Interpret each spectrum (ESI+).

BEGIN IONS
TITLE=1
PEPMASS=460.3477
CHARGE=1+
395.4019 4
397.3701 8
400.2499 3
404.3289 4
415.3624 8
425.3678 6
442.3010 32
443.3224 100 C28H43O4+ (NH3 lost)
444.2018 3
451.2192 6
END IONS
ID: Best ion formula, uncertain: C28H46NO4+. This ion alone may not settle the call. Estimated probability 0.68. tR 1206 s.

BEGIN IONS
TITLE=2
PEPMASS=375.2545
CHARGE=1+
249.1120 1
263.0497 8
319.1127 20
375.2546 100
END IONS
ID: Best ion formula, uncertain: C21H36NaO4+. This ion alone may not settle the call. tR 1295 s.

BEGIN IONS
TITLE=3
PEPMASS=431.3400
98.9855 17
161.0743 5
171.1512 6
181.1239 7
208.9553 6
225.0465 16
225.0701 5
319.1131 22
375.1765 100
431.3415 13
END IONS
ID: Best ion formula, uncertain: C24H47O6+. This ion alone may not settle the call. tR 1301 s.

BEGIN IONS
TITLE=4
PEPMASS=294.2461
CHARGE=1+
109.1023 10 C8H13+
127.1130 16 C8H15O+
133.1026 10 C10H13+
151.1132 13 C10H15O+
165.1291 6 C11H17O+
179.1448 100 C12H19O+
249.2237 7 C17H29O+ (CH3NO lost)
259.2083 8 C18H27O+ (H2O + NH3 lost)
277.2190 72 C18H29O2+ (NH3 lost)
294.2457 45 C18H32NO2+ (precursor)
END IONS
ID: Best ion formula, uncertain: C18H32NO2+. Estimated probability 0.80. tR 1381 s.

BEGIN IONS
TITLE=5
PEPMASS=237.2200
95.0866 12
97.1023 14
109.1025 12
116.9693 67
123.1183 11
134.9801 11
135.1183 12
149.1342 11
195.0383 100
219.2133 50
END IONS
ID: Small ions: 97.1023 C7H13+. Formula: undetermined. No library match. tR 1431 s.

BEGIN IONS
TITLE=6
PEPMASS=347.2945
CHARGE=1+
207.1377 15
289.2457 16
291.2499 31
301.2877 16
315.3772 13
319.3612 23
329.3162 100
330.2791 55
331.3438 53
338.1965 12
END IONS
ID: Neutral losses: CH2O2 to 301.2877. Formula: undetermined. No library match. tR 1432 s.

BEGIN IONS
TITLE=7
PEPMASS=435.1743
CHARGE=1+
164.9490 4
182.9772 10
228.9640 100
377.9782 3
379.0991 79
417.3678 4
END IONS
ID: Best ion formula, uncertain: C19H33O7P2+. A better scan would help confirm this. tR 1435 s.

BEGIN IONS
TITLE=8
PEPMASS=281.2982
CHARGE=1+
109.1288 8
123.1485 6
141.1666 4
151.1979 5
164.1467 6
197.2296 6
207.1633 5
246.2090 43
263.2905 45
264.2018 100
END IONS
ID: Neutral losses: H2O to 263.2905. Formula: undetermined. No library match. tR 1445 s.

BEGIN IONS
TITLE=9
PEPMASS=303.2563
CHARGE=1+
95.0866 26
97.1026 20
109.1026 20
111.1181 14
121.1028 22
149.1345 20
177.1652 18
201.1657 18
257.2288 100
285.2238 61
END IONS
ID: Best ion formula, uncertain: C17H35O4+. This ion alone may not settle the call. tR 1447 s.

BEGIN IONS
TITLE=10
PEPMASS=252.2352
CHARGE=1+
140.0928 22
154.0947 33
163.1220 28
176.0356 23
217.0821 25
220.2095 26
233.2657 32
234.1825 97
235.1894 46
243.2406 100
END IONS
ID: Neutral losses: CH4O to 220.2095. Formula: undetermined. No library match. tR 1479 s.

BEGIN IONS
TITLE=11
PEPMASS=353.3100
95.0866 35 C7H11+
97.1022 29 C7H13+
109.1023 35 C8H13+
123.1181 25 C9H15+
147.1183 33 C11H15+
159.0222 100
211.0539 58
215.0853 41
263.2395 27 C18H31O+ (C4H10O2 lost)
299.2612 67 C18H35O3+ (C4H6 lost)
END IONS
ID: Best ion formula, uncertain: C22H41O3+. A better scan would help confirm this. Estimated probability 0.79. tR 1490 s.

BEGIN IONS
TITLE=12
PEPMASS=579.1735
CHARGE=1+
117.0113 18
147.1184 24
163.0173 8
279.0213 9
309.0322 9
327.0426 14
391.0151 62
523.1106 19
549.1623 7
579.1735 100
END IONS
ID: Neutral losses: CH2O to 549.1623, C4H8 to 523.1106. Candidate ion formulas, none certain: C31H33O7P2+, score 0.13. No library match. tR 1517 s.

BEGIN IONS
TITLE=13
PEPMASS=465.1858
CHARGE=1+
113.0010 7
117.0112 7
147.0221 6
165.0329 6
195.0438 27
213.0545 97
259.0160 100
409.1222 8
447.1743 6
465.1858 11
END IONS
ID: Candidate ion formulas, none certain: C29H25N2O4+, score 0.10. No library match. tR 1530 s.

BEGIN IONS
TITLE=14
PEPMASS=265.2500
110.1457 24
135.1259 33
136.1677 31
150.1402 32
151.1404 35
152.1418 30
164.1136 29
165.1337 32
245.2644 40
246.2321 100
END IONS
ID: Formula: undetermined. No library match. tR 1550 s.

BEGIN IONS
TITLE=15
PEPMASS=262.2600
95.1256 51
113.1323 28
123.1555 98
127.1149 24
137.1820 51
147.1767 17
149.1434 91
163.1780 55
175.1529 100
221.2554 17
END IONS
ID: Formula: undetermined. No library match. tR 1557 s.

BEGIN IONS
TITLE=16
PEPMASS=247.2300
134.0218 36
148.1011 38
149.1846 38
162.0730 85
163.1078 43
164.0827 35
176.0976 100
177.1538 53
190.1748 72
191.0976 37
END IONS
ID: Formula: undetermined. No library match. tR 1563 s.

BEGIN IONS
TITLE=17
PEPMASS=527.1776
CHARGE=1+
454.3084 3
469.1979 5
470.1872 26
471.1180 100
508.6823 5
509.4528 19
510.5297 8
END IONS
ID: Neutral losses: C4H8 to 471.1180. Candidate ion formulas, none certain: C24H31O13+, score 0.15. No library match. tR 1583 s.

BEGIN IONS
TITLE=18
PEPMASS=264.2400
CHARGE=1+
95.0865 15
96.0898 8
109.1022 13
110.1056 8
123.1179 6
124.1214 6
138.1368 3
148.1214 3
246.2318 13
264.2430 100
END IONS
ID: Neutral losses: H2O to 246.2318. Formula: undetermined. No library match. tR 1604 s.

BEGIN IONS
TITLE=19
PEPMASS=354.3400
95.0867 46 C7H11+
97.1024 64 C7H13+
109.1025 41 C8H13+
111.1182 53 C8H15+
123.1182 27 C9H15+
291.3080 44 C21H39+ (CH5NO2 lost)
301.2924 58 C22H37+ (2 H2O + NH3 lost)
319.3033 100 C22H39O+ (H2O + NH3 lost)
337.3140 76 C22H41O2+ (NH3 lost)
354.3412 38 C22H44NO2+ (precursor)
END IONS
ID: Ion C22H44NO2+, likely [M+NH4]+ of C22H40O2; structure open. Estimated probability 0.84. tR 1632 s.

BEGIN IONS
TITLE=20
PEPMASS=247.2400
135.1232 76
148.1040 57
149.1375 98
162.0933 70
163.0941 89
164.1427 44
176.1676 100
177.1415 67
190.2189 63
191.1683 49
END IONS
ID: Formula: undetermined. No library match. tR 1637 s.

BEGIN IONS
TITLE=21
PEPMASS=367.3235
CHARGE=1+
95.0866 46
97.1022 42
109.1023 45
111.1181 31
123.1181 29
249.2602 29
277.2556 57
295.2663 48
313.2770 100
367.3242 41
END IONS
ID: Candidate ion formulas, none certain: C23H43O3+, score 0.84. If C23H43O3+: fragments: 313.2770 C19H37O3+, 295.2663 C19H35O2+, 277.2556 C19H33O+, 249.2602 C18H33+, 123.1181 C9H15+, 111.1181 C8H15+, 109.1023 C8H13+, 97.1022 C7H13+, 95.0866 C7H11+. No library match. tR 1655 s.

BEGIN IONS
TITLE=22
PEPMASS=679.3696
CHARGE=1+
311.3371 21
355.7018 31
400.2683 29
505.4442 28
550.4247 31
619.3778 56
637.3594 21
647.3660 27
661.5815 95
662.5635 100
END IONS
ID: Neutral losses: C2H2O to 637.3594. Formula: undetermined. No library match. tR 1661 s.

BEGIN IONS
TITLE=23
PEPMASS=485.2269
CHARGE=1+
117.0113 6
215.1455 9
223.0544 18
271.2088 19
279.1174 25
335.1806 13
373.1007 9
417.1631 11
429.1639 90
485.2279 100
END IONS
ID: Neutral losses: C4H8 to 429.1639, C5H8 to 417.1631. Candidate ion formulas, none certain: C32H34ClO2+, score 0.08. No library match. tR 1675 s.

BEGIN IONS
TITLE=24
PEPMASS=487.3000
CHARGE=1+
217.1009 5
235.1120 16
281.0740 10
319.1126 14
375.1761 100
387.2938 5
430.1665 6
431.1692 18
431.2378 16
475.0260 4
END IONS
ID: Neutral losses: C4H8 to 431.2378. Candidate ion formulas, none certain: C31H39N2O3+, score 0.11. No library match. tR 1706 s.

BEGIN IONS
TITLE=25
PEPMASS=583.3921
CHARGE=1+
163.1135 3
219.1765 100 C15H23O+
394.0932 3
395.0960 4
526.1890 3
527.1916 12
END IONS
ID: Best ion formula, uncertain: C33H51N4O5+. This ion alone may not settle the call. Estimated probability 0.56. tR 1715 s.

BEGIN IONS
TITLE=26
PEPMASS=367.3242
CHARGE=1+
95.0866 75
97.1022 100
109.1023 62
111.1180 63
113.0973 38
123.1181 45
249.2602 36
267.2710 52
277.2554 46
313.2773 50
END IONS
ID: Candidate ion formulas, none certain: C23H43O3+, score 0.88. If C23H43O3+: fragment formulas: 313.2773 C19H37O3+, 277.2554 C19H33O+, 267.2710 C18H35O+, 249.2602 C18H33+, 123.1181 C9H15+, 113.0973 C7H13O+, 111.1180 C8H15+, 109.1023 C8H13+, 97.1022 C7H13+, 95.0866 C7H11+. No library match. tR 1718 s.

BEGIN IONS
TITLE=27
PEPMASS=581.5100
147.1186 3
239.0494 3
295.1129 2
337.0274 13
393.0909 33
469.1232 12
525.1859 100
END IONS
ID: Composition C36H66N2NaO2+; not identified further. This ion alone may not settle the call. tR 1719 s.

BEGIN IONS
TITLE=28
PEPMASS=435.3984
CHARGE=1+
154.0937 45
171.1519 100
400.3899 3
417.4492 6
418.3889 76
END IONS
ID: Best ion formula, uncertain: C27H51N2O2+. tR 1771 s.

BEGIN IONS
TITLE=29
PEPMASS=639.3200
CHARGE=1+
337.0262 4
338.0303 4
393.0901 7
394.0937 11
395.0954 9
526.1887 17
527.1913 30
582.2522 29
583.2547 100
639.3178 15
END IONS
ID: Neutral losses: C4H8 to 583.2547. Candidate ion formulas, none certain: C36H47O10+, score 0.29. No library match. tR 1799 s.

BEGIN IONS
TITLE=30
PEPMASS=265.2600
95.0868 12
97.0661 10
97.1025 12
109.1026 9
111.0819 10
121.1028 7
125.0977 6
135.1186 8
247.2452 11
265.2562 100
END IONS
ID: Formula: undetermined. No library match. tR 1827 s.

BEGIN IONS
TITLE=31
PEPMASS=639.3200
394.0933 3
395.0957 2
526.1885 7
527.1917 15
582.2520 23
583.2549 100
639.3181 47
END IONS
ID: Neutral losses: C4H8 to 583.2549. Candidate ion formulas, none certain: C36H47O10+, score 0.26. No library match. tR 1862 s.

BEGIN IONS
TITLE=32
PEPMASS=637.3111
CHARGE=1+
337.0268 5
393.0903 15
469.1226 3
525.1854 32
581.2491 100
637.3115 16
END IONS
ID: Neutral losses: C4H8 to 581.2491. Candidate ion formulas, none certain: C29H49O15+, score 0.42. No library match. tR 1892 s.

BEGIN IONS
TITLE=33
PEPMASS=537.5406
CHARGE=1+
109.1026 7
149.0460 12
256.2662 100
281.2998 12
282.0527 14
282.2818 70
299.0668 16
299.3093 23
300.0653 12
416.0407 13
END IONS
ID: Candidate ion formulas, none certain: C34H69N2O2+, score 0.40. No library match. tR 1910 s.

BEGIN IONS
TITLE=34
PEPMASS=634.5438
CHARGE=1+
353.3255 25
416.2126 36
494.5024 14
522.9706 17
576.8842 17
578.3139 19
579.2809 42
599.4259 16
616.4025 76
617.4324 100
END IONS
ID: Best ion formula, uncertain: C39H72NO5+. A better scan would help confirm this. tR 1928 s.

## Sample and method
Organism: Mus musculus
MS platform: LTQ Orbitrap Velos
Preparation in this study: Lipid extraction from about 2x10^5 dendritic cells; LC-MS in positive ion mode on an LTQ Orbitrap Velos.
Time: 12 h
Treatment: West Nile virus wild type (WNV-NY)
Material: dendritic cells
Method: lipidomics, positive mode, LTQ Orbitrap Velos
Title: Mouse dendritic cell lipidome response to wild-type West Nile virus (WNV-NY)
